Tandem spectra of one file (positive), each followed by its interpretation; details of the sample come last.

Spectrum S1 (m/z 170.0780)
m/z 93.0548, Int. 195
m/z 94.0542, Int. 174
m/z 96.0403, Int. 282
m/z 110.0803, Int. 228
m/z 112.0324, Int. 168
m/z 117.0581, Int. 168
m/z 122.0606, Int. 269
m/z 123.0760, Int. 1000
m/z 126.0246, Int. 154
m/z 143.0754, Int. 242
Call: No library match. No formula scored well. By mass alone: 93.0548 C3H9O3+. tR 2.1 min.

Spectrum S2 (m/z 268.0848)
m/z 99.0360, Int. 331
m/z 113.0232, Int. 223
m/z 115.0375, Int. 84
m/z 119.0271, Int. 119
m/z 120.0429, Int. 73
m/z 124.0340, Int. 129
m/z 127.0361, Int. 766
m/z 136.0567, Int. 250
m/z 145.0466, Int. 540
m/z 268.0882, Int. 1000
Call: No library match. No formula scored well. tR 2.6 min.

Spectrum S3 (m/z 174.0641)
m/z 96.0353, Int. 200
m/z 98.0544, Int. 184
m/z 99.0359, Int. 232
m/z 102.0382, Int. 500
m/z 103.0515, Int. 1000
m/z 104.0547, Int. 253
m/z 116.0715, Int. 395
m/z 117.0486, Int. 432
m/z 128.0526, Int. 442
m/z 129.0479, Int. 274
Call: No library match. No formula scored well. By mass alone: 116.0715 C5H10NO2+. tR 3.0 min.

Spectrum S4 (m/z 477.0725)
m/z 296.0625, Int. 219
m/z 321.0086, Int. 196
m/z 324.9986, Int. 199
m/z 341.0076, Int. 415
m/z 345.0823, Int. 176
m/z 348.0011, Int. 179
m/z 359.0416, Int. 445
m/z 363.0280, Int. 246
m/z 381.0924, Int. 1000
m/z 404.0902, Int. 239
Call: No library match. No formula scored well. tR 3.1 min.

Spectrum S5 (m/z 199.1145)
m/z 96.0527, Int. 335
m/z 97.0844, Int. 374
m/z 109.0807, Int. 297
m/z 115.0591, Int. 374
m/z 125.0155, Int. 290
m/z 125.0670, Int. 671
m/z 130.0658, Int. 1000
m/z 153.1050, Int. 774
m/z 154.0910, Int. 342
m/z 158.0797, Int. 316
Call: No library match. No formula scored well. tR 3.5 min.

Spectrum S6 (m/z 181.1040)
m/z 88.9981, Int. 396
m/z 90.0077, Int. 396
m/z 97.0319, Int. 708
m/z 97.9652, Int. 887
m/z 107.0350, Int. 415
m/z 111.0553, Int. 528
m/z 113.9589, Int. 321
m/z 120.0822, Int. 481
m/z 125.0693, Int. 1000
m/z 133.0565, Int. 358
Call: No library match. No formula scored well. tR 3.7 min.

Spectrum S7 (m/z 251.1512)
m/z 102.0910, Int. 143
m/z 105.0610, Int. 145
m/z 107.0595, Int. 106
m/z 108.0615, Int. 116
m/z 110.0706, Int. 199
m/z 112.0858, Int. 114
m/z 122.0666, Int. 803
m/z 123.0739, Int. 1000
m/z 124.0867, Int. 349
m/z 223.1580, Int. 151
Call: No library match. No formula scored well. By mass alone: 124.0867 C6H10N3+. tR 3.8 min.

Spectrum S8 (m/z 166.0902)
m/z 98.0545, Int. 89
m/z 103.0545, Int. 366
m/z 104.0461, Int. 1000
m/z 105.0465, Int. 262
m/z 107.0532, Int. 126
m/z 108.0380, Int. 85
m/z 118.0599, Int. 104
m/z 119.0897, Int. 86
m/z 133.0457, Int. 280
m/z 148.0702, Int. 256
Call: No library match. No formula scored well. tR 3.8 min.

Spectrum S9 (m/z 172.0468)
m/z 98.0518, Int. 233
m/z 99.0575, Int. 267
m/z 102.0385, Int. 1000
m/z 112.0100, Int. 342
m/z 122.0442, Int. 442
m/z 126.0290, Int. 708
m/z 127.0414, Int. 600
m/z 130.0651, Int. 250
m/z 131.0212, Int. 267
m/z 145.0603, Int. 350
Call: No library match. No formula scored well. tR 3.9 min.

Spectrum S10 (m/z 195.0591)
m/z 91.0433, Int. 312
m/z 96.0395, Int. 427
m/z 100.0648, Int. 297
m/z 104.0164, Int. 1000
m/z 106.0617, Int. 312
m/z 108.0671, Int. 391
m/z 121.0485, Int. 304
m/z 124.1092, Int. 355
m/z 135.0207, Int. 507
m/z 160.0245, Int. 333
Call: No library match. No formula scored well. tR 4.1 min.

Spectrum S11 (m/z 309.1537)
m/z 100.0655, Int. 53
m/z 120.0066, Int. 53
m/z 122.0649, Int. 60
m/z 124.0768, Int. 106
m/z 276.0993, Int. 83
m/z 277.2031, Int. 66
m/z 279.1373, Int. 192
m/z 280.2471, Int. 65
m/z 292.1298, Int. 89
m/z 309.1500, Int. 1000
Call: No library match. No formula scored well. By mass alone: 124.0768 C7H10NO+. tR 4.1 min.

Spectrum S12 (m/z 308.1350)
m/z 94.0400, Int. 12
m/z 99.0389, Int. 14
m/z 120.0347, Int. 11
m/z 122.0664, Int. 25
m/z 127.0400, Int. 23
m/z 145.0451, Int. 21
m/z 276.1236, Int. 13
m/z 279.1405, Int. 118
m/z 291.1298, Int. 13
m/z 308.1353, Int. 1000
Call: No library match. No formula scored well. By mass alone: 127.0400 C6H7O3+. tR 4.4 min.

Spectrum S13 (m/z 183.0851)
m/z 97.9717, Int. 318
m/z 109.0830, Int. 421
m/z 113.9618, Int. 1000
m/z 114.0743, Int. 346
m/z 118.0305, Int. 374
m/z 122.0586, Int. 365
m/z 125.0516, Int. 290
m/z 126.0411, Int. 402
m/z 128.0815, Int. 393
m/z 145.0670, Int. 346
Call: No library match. No formula scored well. By mass alone: 128.0815 C5H10N3O+. tR 4.5 min.

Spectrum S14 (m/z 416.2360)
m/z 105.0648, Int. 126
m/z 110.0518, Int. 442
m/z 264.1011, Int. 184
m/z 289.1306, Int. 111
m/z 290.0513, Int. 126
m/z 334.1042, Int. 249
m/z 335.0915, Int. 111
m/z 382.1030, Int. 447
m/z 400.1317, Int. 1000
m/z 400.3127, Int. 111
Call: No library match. No formula scored well. tR 4.5 min.

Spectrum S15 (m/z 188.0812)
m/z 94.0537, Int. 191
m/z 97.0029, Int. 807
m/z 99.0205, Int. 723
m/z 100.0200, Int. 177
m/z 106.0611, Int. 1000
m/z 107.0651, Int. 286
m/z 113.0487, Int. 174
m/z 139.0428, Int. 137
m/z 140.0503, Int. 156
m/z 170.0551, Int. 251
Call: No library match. No formula scored well. Mass differences fit C2H5NO2 to 113.0487. tR 4.6 min.

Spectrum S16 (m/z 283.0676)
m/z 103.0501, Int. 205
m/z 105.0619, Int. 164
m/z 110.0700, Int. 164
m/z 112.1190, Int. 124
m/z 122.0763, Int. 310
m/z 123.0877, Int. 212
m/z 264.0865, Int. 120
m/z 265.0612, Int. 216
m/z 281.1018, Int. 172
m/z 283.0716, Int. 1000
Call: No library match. No formula scored well. By mass alone: 103.0501 C3H7N2O2+. tR 4.7 min.

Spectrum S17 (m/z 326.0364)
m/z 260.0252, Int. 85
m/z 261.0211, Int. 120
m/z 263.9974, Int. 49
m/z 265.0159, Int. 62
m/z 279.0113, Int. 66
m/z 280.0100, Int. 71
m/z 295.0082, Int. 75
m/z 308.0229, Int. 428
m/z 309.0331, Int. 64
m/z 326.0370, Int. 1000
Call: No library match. No formula scored well. tR 4.7 min.

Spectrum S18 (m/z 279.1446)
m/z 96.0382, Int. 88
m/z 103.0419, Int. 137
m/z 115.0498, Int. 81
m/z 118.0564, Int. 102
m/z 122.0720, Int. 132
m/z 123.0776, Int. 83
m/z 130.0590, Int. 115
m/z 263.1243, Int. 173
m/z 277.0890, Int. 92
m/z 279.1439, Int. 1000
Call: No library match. No formula scored well. By mass alone: 115.0498 C4H7N2O2+. tR 5.0 min.

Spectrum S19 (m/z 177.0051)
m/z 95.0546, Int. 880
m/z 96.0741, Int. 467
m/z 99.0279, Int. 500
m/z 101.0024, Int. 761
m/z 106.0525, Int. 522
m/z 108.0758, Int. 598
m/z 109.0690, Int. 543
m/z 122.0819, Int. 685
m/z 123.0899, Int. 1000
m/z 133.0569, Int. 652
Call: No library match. No formula scored well. tR 5.0 min.

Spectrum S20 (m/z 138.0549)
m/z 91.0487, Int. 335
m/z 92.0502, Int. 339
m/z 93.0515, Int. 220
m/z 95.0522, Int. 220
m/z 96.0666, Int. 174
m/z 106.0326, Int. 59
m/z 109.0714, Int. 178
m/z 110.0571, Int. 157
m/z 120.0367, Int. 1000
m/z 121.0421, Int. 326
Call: Tentative composition C7H8NO2+. Some main peaks are unassigned, so the spectrum may be mixed. tR 5.1 min.

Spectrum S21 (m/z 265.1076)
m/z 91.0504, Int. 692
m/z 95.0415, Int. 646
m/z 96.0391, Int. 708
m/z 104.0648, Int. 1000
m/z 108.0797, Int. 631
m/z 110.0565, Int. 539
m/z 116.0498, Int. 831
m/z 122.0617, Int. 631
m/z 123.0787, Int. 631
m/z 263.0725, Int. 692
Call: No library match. No formula scored well. By mass alone: 116.0498 C8H6N+. tR 5.2 min.

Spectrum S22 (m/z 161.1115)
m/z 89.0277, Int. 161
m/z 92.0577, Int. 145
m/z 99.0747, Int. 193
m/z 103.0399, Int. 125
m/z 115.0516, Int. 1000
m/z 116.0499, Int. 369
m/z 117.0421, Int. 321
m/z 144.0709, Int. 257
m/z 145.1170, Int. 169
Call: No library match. No formula scored well. tR 5.5 min.

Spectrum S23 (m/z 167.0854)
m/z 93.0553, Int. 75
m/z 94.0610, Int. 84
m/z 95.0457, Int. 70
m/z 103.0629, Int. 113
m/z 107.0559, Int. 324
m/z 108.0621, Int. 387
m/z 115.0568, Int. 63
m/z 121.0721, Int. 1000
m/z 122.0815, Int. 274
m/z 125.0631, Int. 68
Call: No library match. No formula scored well. tR 5.8 min.

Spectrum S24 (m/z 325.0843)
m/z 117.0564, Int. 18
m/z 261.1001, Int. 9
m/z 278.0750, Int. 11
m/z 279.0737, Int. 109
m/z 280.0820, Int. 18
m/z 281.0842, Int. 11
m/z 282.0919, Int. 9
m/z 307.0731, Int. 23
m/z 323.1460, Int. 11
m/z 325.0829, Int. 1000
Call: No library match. No formula scored well. Mass differences fit H2O to 307.0731. tR 5.9 min.

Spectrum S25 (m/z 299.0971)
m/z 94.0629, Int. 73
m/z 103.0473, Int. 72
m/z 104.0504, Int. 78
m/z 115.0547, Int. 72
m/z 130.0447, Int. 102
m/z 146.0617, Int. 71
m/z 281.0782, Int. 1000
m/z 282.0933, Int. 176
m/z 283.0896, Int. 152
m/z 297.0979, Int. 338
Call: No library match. No formula scored well. By mass alone: 115.0547 C9H7+, 104.0504 C7H6N+. tR 6.0 min.

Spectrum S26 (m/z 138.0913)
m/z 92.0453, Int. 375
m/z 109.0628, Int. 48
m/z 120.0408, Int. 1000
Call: Composition C8H12NO+; not identified further. Some main peaks are unassigned, so the spectrum may be mixed. tR 6.2 min.

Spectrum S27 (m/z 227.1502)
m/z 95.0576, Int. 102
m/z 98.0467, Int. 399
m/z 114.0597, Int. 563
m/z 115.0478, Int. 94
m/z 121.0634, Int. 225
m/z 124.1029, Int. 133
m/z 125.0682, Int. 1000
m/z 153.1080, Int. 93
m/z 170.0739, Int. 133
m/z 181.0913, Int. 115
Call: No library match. No formula scored well. tR 6.2 min.

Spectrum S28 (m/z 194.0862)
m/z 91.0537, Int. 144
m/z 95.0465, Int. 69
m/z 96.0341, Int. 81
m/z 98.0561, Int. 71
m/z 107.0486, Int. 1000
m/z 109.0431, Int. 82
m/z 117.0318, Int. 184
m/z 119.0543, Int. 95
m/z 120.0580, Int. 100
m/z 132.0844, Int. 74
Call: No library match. No formula scored well. tR 6.4 min.

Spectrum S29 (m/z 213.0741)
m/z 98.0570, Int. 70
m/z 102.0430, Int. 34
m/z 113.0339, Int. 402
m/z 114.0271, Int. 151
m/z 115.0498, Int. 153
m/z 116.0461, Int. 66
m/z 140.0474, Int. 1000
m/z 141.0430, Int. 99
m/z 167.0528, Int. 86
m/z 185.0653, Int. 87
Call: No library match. No formula scored well. tR 6.5 min.

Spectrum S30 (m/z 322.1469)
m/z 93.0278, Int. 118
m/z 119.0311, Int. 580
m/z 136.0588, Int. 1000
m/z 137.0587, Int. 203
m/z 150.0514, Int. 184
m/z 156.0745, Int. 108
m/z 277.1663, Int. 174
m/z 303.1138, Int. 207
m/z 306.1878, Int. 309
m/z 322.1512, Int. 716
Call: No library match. No formula scored well. tR 6.6 min.

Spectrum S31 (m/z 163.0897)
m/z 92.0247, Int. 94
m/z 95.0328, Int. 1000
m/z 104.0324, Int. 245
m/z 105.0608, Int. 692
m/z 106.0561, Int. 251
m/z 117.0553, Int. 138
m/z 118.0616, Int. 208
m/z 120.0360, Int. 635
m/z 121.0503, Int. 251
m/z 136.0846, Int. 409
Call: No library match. No formula scored well. tR 6.6 min.

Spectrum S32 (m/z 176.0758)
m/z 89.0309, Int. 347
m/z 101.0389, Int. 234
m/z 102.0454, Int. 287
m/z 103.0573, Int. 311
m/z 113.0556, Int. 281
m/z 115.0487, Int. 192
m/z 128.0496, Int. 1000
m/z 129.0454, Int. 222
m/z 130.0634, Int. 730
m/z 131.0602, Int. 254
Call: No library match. No formula scored well. tR 6.6 min.

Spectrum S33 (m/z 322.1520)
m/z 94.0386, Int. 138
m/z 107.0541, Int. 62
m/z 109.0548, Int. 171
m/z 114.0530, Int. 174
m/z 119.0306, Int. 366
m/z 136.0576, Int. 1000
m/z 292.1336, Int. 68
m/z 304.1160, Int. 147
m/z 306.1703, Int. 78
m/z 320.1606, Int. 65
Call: Ion C14H20N5O4+, likely [M+H]+ of C14H19N5O4; structure open. Some main peaks are unassigned, so the spectrum may be mixed. tR 6.6 min.

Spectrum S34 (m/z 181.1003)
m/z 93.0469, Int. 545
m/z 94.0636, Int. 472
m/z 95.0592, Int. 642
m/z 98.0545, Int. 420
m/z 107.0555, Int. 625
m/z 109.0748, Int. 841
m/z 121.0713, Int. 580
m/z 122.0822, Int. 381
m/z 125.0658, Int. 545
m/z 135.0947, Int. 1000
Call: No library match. No formula scored well. Mass differences fit CH2O2 to 135.0947. tR 6.6 min.

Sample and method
The study covers: Salinispora, Pseudomonas stutzeri, Pseudomonas plecoglossicida, Bacillus velezensis
Acquired on: micrOTOF-Q II
Preparation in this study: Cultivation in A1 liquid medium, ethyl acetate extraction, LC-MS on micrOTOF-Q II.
Extract: ethyl acetate
Medium: A1 liquid medium
Material: culture extract
Data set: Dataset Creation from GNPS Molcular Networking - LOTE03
